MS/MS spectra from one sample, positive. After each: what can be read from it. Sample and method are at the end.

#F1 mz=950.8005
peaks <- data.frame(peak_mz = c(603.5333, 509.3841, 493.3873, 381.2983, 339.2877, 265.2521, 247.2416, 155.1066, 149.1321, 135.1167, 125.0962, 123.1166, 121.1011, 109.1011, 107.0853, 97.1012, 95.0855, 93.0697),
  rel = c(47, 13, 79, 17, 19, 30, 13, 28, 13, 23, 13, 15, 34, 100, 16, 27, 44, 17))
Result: Ion formula probably C57H108NO9+. Observed at 68.5 min.
Fragment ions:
  603.5333 C39H71O4+
  509.3841 C30H53O6+
  493.3873 C30H53O5+
  381.2983 C23H41O4+
  339.2877 C21H39O3+
  265.2521 C18H33O+
  247.2416 C18H31+
  155.1066 C9H15O2+
  149.1321 C11H17+
  135.1167 C10H15+
  125.0962 C8H13O+
  123.1166 C9H15+
  121.1011 C9H13+
  109.1011 C8H13+
  107.0853 C8H11+
  97.1012 C7H13+
  95.0855 C7H11+
  93.0697 C7H9+

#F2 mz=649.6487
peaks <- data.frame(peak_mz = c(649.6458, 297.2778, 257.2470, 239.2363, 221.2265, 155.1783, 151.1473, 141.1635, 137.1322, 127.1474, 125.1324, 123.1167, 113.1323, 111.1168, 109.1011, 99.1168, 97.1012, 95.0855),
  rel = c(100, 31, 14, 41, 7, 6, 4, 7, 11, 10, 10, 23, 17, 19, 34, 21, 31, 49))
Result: Candidate ion formulas, none certain: C43H85O3+ (score 0.84, explains 95%). Top candidate: [M+H]+ of C43H84O3. If C43H85O3+: peaks explained: 297.2778 C19H37O2+, 257.2470 C16H33O2+, 239.2363 C16H31O+, 221.2265 C16H29+, 155.1783 C11H23+, 151.1473 C11H19+, 141.1635 C10H21+, 137.1322 C10H17+, 127.1474 C9H19+, 125.1324 C9H17+, 123.1167 C9H15+, 113.1323 C8H17+, 111.1168 C8H15+, 109.1011 C8H13+, 99.1168 C7H15+, 97.1012 C7H13+, 95.0855 C7H11+. Observed at 68.7 min.

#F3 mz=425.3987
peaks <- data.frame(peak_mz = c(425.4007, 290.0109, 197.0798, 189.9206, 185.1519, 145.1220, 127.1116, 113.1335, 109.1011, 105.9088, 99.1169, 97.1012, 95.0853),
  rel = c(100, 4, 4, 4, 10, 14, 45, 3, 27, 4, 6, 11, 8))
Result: Candidate ion formulas, none certain: C27H53O3+ (score 0.76, explains 66%). Top candidate: [M+H]+ of C27H52O3. If C27H53O3+: fragment formulas: 145.1220 C8H17O2+, 127.1116 C8H15O+, 109.1011 C8H13+, 99.1169 C7H15+, 97.1012 C7H13+, 95.0853 C7H11+. Observed at 68.7 min.

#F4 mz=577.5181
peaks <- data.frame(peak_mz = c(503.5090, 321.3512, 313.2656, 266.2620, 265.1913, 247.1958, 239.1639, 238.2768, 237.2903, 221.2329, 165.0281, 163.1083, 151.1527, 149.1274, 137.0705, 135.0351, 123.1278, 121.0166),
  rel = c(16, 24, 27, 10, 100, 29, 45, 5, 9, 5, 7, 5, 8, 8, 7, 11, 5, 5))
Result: Ion formula probably C37H69O4+. Observed at 69.0 min.

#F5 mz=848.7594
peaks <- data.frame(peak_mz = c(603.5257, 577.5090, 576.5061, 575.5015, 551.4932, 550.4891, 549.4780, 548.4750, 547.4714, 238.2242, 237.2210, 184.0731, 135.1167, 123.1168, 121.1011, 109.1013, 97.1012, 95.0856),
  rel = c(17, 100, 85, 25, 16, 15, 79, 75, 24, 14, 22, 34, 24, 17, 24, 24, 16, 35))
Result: Fragments with one fitting formula: 135.1167 C10H15+, 123.1168 C9H15+, 121.1011 C9H13+, 109.1013 C8H13+, 97.1012 C7H13+, 95.0856 C7H11+. Observed at 69.0 min.

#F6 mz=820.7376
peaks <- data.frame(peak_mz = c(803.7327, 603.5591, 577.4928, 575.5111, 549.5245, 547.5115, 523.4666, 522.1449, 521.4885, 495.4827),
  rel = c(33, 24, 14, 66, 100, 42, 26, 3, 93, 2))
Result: The ion is C51H98NO6+. Class: Glycerolipids. This scan alone may not settle the call. Observed at 69.1 min.
Fragment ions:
  803.7327 C51H97NO5+•
  603.5591 C39H73NO3+•
  549.5245 C36H69O3+

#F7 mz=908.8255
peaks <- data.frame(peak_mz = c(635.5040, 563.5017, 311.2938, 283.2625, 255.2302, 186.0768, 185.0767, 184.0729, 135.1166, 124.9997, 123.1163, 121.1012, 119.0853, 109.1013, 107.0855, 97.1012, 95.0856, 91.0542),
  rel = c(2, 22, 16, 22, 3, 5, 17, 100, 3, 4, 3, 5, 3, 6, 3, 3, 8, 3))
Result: Fragments with one fitting formula: 121.1012 C9H13+, 109.1013 C8H13+, 95.0856 C7H11+. Observed at 69.1 min.

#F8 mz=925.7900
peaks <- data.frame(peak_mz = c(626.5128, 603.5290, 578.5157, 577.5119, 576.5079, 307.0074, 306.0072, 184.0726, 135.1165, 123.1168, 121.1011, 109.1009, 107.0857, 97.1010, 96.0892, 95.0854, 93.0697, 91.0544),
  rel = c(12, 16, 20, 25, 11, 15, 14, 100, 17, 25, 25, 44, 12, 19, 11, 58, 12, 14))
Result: Fragments with one fitting formula: 135.1165 C10H15+, 123.1168 C9H15+, 121.1011 C9H13+, 109.1009 C8H13+, 107.0857 C8H11+, 97.1010 C7H13+, 95.0854 C7H11+, 93.0697 C7H9+, 91.0544 C7H7+. Observed at 69.1 min.

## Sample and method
Species: Homo sapiens
MS platform: LTQ Orbitrap Velos
Study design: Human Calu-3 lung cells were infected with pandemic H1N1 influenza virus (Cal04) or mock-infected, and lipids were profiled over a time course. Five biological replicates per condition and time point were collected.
Material: cultured lung cells, lipid extract
Time: 36 h
Strain: Calu-3
Extract: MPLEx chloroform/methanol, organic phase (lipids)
Treatment: pandemic H1N1 influenza virus (Cal04)
Method: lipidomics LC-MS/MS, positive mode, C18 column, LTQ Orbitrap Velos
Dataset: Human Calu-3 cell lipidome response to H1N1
